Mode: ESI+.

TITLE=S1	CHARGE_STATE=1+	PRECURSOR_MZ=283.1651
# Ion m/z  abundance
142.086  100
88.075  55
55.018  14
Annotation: Best ion formula, uncertain: C14H23N2O4+. Confidence 0.74. RT = 29.5 min.
Peaks:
142.086: C7H12NO2+ (loss of C7H11NO2)
88.075: C4H10NO+ (loss of C10H13NO3)
55.018: C3H3O+

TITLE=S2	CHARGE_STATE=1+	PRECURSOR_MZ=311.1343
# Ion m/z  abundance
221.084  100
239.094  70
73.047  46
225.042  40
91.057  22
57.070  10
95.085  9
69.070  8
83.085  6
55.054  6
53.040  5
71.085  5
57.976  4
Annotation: Likely siloxane background ion. Confidence 0.95. RT = 29.7 min

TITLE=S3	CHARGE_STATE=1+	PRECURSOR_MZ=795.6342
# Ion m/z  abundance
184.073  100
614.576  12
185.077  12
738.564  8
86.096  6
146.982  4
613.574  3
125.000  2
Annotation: Best ion formula, uncertain: C44H89N2NaO6P+. A better scan would help confirm this. Confidence 0.76. RT = 29.7 min.
Peaks:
146.982: C2H5NaO4P+
86.096: C5H12N+

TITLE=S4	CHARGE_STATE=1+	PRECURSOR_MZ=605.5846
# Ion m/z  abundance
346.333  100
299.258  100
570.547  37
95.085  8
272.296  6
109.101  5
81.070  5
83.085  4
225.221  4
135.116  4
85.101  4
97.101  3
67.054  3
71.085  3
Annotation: Neutral losses: H2O + NH3 to 570.547. Small ions: 109.101 C8H13+, 95.085 C7H11+, 81.070 C6H9+. RT = 29.7 min

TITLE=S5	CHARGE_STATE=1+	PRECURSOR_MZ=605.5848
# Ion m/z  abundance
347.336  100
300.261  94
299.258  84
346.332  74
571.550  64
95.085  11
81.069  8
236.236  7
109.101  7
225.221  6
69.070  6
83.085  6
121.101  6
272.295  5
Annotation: Small ions: 121.101 C9H13+, 109.101 C8H13+, 95.085 C7H11+, 83.085 C6H11+, 81.069 C6H9+, 69.070 C5H9+. RT = 29.7 min

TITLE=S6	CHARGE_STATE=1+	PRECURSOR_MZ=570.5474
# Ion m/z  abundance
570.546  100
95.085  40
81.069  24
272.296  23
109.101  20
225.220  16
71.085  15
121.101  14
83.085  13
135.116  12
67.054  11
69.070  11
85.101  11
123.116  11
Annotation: Small ions: 135.116 C10H15+, 123.116 C9H15+, 121.101 C9H13+, 109.101 C8H13+, 95.085 C7H11+, 85.101 C6H13+, 83.085 C6H11+, 81.069 C6H9+, 71.085 C5H11+, 69.070 C5H9+, 67.054 C5H7+. RT = 29.7 min

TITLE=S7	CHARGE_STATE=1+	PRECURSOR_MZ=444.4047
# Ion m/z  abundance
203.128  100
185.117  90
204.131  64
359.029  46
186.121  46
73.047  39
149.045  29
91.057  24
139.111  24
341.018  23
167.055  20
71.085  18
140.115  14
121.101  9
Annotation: C26H54NO4+; most likely C26H50O4 as [M+NH4]+. No structure assigned. Some main peaks are unassigned, so the spectrum may be mixed. RT = 29.7 min

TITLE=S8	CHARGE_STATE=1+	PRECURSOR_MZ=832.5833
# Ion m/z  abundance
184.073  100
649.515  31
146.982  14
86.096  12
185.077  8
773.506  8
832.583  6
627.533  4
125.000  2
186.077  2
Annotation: Best ion formula, uncertain: C46H84NNaO8P+. Class: Glycerophospholipids. Confidence 0.61. RT = 29.8 min.
Peaks:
832.583: precursor
773.506: C43H75NaO8P+ (loss of C3H9N)
627.533: C41H71O4+
146.982: C2H5NaO4P+
86.096: C5H12N+

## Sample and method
Sample origin: Homo sapiens
MS platform: Orbitrap Eclipse
Study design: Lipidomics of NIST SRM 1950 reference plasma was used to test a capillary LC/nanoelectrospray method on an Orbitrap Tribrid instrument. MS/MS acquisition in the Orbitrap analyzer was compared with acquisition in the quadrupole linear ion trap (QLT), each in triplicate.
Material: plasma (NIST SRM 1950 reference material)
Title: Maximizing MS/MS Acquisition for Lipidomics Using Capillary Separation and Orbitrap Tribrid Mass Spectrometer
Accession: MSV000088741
